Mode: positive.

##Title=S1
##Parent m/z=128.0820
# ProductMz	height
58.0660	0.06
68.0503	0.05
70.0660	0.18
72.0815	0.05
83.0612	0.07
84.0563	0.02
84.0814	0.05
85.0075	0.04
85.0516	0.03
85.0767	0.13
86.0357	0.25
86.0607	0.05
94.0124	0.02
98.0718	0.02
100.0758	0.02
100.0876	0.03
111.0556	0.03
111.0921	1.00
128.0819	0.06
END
Tentative composition C5H10N3O+. Eluted at 28.8 min.

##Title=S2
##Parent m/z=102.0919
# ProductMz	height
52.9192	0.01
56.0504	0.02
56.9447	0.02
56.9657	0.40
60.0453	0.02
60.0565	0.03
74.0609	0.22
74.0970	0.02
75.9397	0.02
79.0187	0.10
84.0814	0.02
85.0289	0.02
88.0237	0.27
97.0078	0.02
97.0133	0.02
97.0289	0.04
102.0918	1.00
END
Ion formula C5H12NO+; adduct and structure open. Eluted at 28.6 min.

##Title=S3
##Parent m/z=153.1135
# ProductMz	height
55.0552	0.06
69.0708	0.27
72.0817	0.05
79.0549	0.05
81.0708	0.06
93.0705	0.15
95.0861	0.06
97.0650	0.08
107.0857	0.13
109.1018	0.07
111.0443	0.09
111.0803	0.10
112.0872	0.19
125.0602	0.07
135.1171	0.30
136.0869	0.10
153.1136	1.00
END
Ion formula C7H13N4+; adduct and structure open. Eluted at 28.4 min.

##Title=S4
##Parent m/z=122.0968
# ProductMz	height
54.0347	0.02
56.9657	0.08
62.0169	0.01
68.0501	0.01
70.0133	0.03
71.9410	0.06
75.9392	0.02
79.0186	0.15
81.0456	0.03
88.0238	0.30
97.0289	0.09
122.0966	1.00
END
Tentative composition C8H12N+. The call may need more than this one scan. Eluted at 28.9 min.

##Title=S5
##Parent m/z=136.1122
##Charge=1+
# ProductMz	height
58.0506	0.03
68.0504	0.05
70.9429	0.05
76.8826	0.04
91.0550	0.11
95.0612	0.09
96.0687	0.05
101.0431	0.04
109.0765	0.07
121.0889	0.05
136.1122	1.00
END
Ion formula C9H14N+; adduct and structure open. Eluted at 28.6 min.

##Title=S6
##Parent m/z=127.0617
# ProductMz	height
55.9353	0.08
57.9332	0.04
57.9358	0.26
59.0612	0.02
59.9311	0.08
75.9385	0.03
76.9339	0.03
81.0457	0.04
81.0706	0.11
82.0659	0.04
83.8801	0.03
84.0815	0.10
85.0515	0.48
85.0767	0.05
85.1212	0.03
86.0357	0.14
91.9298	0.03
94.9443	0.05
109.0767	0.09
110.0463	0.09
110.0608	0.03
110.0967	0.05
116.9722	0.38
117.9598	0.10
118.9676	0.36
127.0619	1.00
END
Tentative composition C4H7N4O+. Eluted at 28.3 min.

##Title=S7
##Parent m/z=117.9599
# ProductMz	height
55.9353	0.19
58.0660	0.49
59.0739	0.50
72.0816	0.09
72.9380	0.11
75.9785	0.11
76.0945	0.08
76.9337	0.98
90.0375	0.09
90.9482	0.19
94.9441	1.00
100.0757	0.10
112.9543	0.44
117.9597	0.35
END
Reads as inorganic or metal-containing ion. Eluted at 28.4 min.

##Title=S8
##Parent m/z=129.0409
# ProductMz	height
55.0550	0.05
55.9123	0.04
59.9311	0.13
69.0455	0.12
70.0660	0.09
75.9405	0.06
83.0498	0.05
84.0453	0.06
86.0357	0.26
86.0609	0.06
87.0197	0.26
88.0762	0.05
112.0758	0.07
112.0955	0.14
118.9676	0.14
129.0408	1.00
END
[M+H]+ of C3H4N4O2; a weak lead is Terbuthylazine-TP MT24 (LM1), Nc1nc(O)nc(O)n1 or something close to it. Eluted at 28.5 min.

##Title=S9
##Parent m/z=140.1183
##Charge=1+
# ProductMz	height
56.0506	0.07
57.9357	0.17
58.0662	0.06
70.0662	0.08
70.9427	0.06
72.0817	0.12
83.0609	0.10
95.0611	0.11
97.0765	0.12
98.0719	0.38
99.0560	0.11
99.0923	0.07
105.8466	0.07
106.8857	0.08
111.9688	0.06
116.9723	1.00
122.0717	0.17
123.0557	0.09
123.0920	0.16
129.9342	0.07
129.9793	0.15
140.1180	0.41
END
Ion formula C7H14N3+; adduct and structure open. Eluted at 28.7 min.

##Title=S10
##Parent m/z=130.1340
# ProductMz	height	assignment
51.9448	0.03
55.0552	0.10	C4H7+ loss of C2H9N3
57.0709	0.05	C4H9+ loss of C2H7N3
59.0613	0.15	C2H7N2+ loss of C4H9N
60.0565	0.12
70.0660	0.17	C4H8N+ loss of C2H8N2
70.9738	0.03
72.0451	0.03
72.0816	1.00	C4H10N+ loss of C2H6N2
81.0993	0.03
85.0769	0.18	C4H9N2+ loss of C2H7N
86.8903	0.03
87.0047	0.64
87.0924	0.17	C4H11N2+ loss of C2H5N
96.0098	0.21
96.0815	0.04
97.0081	0.44
113.0715	0.19
113.1078	0.22	C6H13N2+ loss of NH3
113.9640	0.15
118.9676	0.04
120.0241	0.09
130.1340	0.17	C6H16N3+ (precursor)
END
Tentative composition C6H16N3+. The call may need more than this one scan. Eluted at 28.4 min.
Candidates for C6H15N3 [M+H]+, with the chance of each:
  0.11 N=CCNCCCCN (in silico)
  0.89 none of these

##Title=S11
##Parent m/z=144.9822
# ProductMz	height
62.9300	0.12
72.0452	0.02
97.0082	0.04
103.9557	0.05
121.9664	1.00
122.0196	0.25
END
Reads as inorganic or metal-containing ion. Eluted at 28.7 min.

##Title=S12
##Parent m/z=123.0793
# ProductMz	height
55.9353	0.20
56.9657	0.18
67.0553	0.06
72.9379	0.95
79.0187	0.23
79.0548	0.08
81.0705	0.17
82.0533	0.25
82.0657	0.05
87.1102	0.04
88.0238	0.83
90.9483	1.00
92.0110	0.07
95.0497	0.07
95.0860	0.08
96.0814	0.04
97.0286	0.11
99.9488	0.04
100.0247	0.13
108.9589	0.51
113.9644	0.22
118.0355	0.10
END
Tentative composition C8H11O+. Eluted at 28.7 min.

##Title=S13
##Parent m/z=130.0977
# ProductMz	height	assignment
55.0552	0.06	C4H7+ loss of CH5N3O
59.0613	0.14	C2H7N2+ loss of C3H5NO
60.0567	0.14
70.0660	0.14	C4H8N+ loss of CH4N2O
71.0614	0.03
72.0452	0.04	C3H6NO+ loss of C2H6N2
72.0816	1.00	C4H10N+ loss of CH2N2O
79.8980	0.03
84.0451	0.10	C4H6NO+ loss of CH6N2
85.0768	0.19	C4H9N2+ loss of CH3NO
87.0047	0.45
87.0923	0.21	C4H11N2+ loss of HNCO
96.0097	0.09
96.0813	0.06
97.0082	0.34
112.1118	0.03
113.0713	0.24	C5H9N2O+ loss of NH3
113.1077	0.20
113.9640	0.15
120.0239	0.06
130.0970	0.17	C5H12N3O+ (precursor)
END
Tentative composition C5H12N3O+. Eluted at 28.4 min.

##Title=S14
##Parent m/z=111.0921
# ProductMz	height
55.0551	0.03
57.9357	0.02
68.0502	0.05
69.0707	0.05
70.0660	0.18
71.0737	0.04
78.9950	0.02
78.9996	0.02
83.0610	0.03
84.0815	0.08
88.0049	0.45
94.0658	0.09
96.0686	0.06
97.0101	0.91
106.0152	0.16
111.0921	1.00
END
Tentative composition C6H11N2+. Much of the strong signal is not assigned to this ion. Eluted at 28.3 min.

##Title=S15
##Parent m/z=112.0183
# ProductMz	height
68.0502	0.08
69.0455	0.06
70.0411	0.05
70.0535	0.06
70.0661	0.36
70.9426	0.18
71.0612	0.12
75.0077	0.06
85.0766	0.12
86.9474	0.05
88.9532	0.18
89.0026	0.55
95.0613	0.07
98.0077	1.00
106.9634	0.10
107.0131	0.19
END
Unassigned. Eluted at 28.6 min.

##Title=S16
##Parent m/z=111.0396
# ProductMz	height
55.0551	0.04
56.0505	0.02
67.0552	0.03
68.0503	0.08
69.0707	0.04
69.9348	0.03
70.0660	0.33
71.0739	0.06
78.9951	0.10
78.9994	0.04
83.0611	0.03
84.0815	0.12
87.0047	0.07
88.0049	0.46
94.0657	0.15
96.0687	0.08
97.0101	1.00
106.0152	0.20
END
Unknown. Eluted at 28.6 min.

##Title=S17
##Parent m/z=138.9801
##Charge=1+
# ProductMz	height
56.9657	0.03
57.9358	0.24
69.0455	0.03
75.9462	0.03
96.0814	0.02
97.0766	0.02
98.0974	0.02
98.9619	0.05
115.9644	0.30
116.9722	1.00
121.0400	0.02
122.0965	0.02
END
Reads as inorganic or metal-containing ion. Eluted at 28.3 min.

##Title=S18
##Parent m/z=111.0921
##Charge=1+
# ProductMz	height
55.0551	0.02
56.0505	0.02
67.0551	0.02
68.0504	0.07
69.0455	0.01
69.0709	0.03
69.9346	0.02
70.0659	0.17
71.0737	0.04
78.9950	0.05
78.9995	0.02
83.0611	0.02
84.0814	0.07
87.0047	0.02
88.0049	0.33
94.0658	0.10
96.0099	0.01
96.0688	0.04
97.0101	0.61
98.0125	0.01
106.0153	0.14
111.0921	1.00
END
Ion formula C6H11N2+; adduct and structure open. Eluted at 28.7 min.

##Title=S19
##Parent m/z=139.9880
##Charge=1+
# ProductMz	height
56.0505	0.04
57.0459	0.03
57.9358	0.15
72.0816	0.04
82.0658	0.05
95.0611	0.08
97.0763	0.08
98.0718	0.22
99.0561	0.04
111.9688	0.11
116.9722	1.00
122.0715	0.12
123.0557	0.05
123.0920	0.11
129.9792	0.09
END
Unknown. Eluted at 28.9 min.

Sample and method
Instrument: Q Exactive
Sample: method: iterative inclusion list acquisition; run type: pooled QC
Title: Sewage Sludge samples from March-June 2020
